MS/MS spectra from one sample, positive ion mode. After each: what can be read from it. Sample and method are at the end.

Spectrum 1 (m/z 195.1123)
30-100%: 70.065 [C4H8N+ (C6H7NO2 lost)]
10-30%: 53.038 [C4H5+ (C6H10N2O2 lost)] 56.050 [C3H6N+ (C7H9NO2 lost)] 77.039 [C6H5+ (C4H10N2O2 lost)] 188.815
0-10%: 69.053 72.936 89.038 [C7H5+ (C3H10N2O2 lost)] 95.059 [C5H7N2+ (C5H8O2 lost)]
Tentative composition C10H15N2O2+. RT 0.9 min.
Chance of each structure for C10H14N2O2 [M+H]+: O=C1C2CCCN2C(=O)C2CCCN12: 30%; C=CCC1NC(=O)C2CCCN2C1=O: 5%; none of these: 65%

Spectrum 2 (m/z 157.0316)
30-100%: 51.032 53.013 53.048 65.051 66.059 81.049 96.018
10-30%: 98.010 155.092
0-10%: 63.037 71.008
The ion is C7H9O2S+. A better scan would help confirm this. Much of the strong signal is not assigned to this ion. RT 0.9 min.

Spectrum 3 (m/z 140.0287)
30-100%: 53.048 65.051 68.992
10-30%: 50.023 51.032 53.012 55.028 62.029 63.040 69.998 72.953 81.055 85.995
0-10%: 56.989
By mass alone: 53.012 C2HN2+. RT 0.9 min.

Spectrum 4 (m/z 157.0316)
30-100%: 53.039 [C4H5+ (C3H4O2S lost)] 65.038 [C5H5+ (C2H4O2S lost)] 66.045 81.033 [C5H5O+ (C2H4OS lost)]
10-30%: 50.015 51.023 [C4H3+ (C3H6O2S lost)] 55.017 [C3H3O+ (C4H6OS lost)] 63.023 [C5H3+ (C2H6O2S lost)] 68.978 [C3HS+ (C4H8O2 lost)] 70.994 [C3H3S+ (C4H6O2 lost)] 75.023 83.038
0-10%: 76.028 97.007 123.996
Likely formula C7H8O2S ([M+H]+, ion C7H9O2S+). RT 0.9 min.

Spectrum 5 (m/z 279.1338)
30-100%: 131.060 [C8H7N2+ (C6H12O4 lost)] 132.067
10-30%: 77.039 [C6H5+ phenyl] 93.069 [C7H9+ (C7H10N2O4 lost)] 104.049 [C7H6N+ (C7H13NO4 lost)] 105.057 120.080 [C8H10N+ (C6H9NO4 lost)] 145.074 [C9H9N2+ from *n1cnc2cc(C)c(C)cc21] 147.091 [C9H11N2+ from *n1cnc2cc(C)c(C)cc21]
0-10%: 55.017 [C3H3O+] 57.031 71.013 [C3H3O2+] 78.039 79.055 [C6H7+] 91.054 [C7H7+ (C7H12N2O4 lost)] 103.052 106.067 146.088
[M+H]+ of C14H18N2O4, probably alpha-ribazole, Cc1cc2ncn(C3OC(CO)C(O)C3O)c2cc1C. Likely class: Nucleoside and nucleotide analogues. RT 0.9 min.
Chance of each structure for C14H18N2O4 [M+H]+: alpha-ribazole, Cc1cc2ncn(C3OC(CO)C(O)C3O)c2cc1C: 77%; 2-(5,6-dimethylbenzimidazol-1-yl)oxane-3,4,5-triol, Cc1cc2ncn(C3OCC(O)C(O)C3O)c2cc1C: 4%; none of these: 19%

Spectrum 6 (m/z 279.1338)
30-100%: 131.060 [C8H7N2+ (C6H12O4 lost)] 132.067
10-30%: 55.018 [C3H3O+] 57.034 [C3H5O+] 77.039 [C6H5+ phenyl] 91.054 [C7H7+ (C7H12N2O4 lost)] 104.050 [C7H6N+ (C7H13NO4 lost)] 133.071 145.075 [C9H9N2+ from *n1cnc2cc(C)c(C)cc21] 147.091 [C9H11N2+ from *n1cnc2cc(C)c(C)cc21]
0-10%: 55.055 [C4H7+] 71.013 [C3H3O2+] 79.053 [C6H7+] 80.049 [C5H6N+ (C9H13NO4 lost)] 106.063 [C7H8N+ (C7H11NO4 lost)] 115.054 [C9H7+ (C5H12N2O4 lost)] 120.080 [C8H10N+ (C6H9NO4 lost)] 146.083
[M+H]+ of C14H18N2O4, probably alpha-ribazole, Cc1cc2ncn(C3OC(CO)C(O)C3O)c2cc1C. Likely class: Nucleoside and nucleotide analogues. RT 0.9 min.
Chance of each structure for C14H18N2O4 [M+H]+: alpha-ribazole, Cc1cc2ncn(C3OC(CO)C(O)C3O)c2cc1C: 76%; 2-(5,6-dimethylbenzimidazol-1-yl)oxane-3,4,5-triol, Cc1cc2ncn(C3OCC(O)C(O)C3O)c2cc1C: 4%; none of these: 20%

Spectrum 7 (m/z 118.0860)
30-100%: 50.015 51.023 [C4H3+ (CH9NO2 lost)] 55.932 58.064 [C3H8N+ (C2H4O2 lost)] 62.016 63.023
10-30%: 56.049 [C3H6N+ (C2H6O2 lost)] 78.032
0-10%: 77.035
Tentative composition C5H12NO2+. RT 0.9 min.

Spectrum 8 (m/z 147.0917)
30-100%: 51.022 [C4H3+ (C5H8N2 lost)] 77.038 [C6H5+ phenyl]
10-30%: 63.022 [C5H3+ (C4H8N2 lost)] 78.033 [C5H4N+ (C4H7N lost)] 91.053 [C7H7+ (C2H4N2 lost)]
0-10%: 50.017 52.017 [C3H2N+ (C6H9N lost)] 52.026 53.038 [C4H5+ (C5H6N2 lost)] 62.015 65.037 78.045 89.022 89.037 90.033 102.035 [C7H4N+ (C2H7N lost)] 104.050 [C7H6N+ (C2H5N lost)] 117.040
[M+H]+ of C9H10N2, probably Dimethylbenzimidazole, Cc1cc2nc[nH]c2cc1C. RT 0.9 min.
Chance of each structure for C9H10N2 [M+H]+: Dimethylbenzimidazole, Cc1cc2nc[nH]c2cc1C: 71%; none of these: 29%

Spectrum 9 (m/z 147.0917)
30-100%: 51.022 [C4H3+ (C5H8N2 lost)] 77.038 [C6H5+ (C3H6N2 lost)]
10-30%: 52.030 61.007 63.023 [C5H3+ (C4H8N2 lost)] 65.039 [C5H5+ (C4H6N2 lost)] 78.044 91.054 [C7H7+ (C2H4N2 lost)] 104.049 [C7H6N+ (C2H5N lost)]
0-10%: 52.016 53.037 [C4H5+ (C5H6N2 lost)] 54.032 56.941 62.017 64.020 67.039 79.045 90.040
[M+H]+ of C9H10N2; best candidate, uncertain: Dimethylbenzimidazole, Cc1cc2nc[nH]c2cc1C. RT 0.9 min.
Chance of each structure for C9H10N2 [M+H]+: Dimethylbenzimidazole, Cc1cc2nc[nH]c2cc1C: 70%; none of these: 30%

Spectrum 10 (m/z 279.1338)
30-100%: 131.060 [C8H7N2+ (C6H12O4 lost)] 132.068
10-30%: 77.038 [C6H5+ phenyl] 93.070 [C7H9+ (C7H10N2O4 lost)] 145.074 146.081 [C6H12NO3+ (C8H7NO lost)] 147.092 [C9H11N2+ from *n1cnc2cc(C)c(C)cc21]
0-10%: 55.017 79.054 [C6H7+] 80.049 [C5H6N+ (C9H13NO4 lost)] 84.956 91.053 [C7H7+ (C7H12N2O4 lost)] 92.058 103.053 [C8H7+ (C6H12N2O4 lost)] 118.051 [C4H8NO3+ (C10H11NO lost)] 120.082 [C8H10N+ (C6H9NO4 lost)] 133.070 140.047
[M+H]+ of C14H18N2O4, probably alpha-ribazole, Cc1cc2ncn(C3OC(CO)C(O)C3O)c2cc1C. Likely class: Nucleoside and nucleotide analogues. RT 0.9 min.
Chance of each structure for C14H18N2O4 [M+H]+: alpha-ribazole, Cc1cc2ncn(C3OC(CO)C(O)C3O)c2cc1C: 76%; 2-(5,6-dimethylbenzimidazol-1-yl)oxane-3,4,5-triol, Cc1cc2ncn(C3OCC(O)C(O)C3O)c2cc1C: 4%; none of these: 20%

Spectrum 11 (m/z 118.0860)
30-100%: 50.015 51.023 [C4H3+ (CH9NO2 lost)] 58.066 [C3H8N+ (C2H4O2 lost)]
10-30%: 74.015
0-10%: 51.940 56.050
Tentative composition C5H12NO2+. Likely class: Carboxylic acids and derivatives. RT 0.9 min.

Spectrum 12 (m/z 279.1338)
30-100%: 77.038 [C6H5+ phenyl] 131.061 [C8H7N2+ (C6H12O4 lost)] 132.067 147.090 [C9H11N2+ from *n1cnc2cc(C)c(C)cc21]
10-30%: 79.054 [C6H7+] 84.960
0-10%: 53.036 57.030 61.030 91.053 [C7H7+ (C7H12N2O4 lost)] 105.053 [C4H9O3+ (C10H10N2O lost)] 107.069 [C4H11O3+ (C10H8N2O lost)] 120.079 140.048 [C10H6N+ (C4H13NO4 lost)] 148.092 157.056 201.098 250.106 [C13H16NO4+ (CH3N lost)]
[M+H]+ of C14H18N2O4, probably alpha-ribazole, Cc1cc2ncn(C3OC(CO)C(O)C3O)c2cc1C. Likely class: Nucleoside and nucleotide analogues. RT 0.9 min.
Chance of each structure for C14H18N2O4 [M+H]+: alpha-ribazole, Cc1cc2ncn(C3OC(CO)C(O)C3O)c2cc1C: 74%; 2-(5,6-dimethylbenzimidazol-1-yl)oxane-3,4,5-triol, Cc1cc2ncn(C3OCC(O)C(O)C3O)c2cc1C: 4%; none of these: 22%

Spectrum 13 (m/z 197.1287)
30-100%: 70.065 [C4H8N+ (C6H9NO2 lost)]
10-30%: 51.021 [C4H3+ (C6H14N2O2 lost)] 71.068 78.038 169.810
0-10%: 53.040 [C4H5+ (C6H12N2O2 lost)] 54.034 55.055 [C4H7+ (C6H10N2O2 lost)] 56.048 57.056 72.986 88.016 97.038 102.033 104.048
Tentative composition C10H17N2O2+. RT 1.0 min.

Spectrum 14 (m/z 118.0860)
30-100%: 58.065 [C3H8N+ (C2H4O2 lost)]
10-30%: 51.024 [C4H3+ (CH9NO2 lost)] 59.978 62.015 73.008
0-10%: 50.014 55.934
Tentative composition C5H12NO2+. Likely class: Carboxylic acids and derivatives. RT 1.0 min.

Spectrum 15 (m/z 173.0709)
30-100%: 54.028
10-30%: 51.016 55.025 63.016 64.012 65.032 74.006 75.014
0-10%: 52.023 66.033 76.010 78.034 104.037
The ion is C10H9N2O+. A better scan would help confirm this. Much of the strong signal is not assigned to this ion. RT 1.0 min.

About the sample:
Species: Antarctic bacteria
MS platform: Agilent QTOF
Preparation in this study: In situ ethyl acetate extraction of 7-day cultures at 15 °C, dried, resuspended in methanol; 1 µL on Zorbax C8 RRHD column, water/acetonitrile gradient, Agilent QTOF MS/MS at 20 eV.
Sample metadata: medium: M2
Study: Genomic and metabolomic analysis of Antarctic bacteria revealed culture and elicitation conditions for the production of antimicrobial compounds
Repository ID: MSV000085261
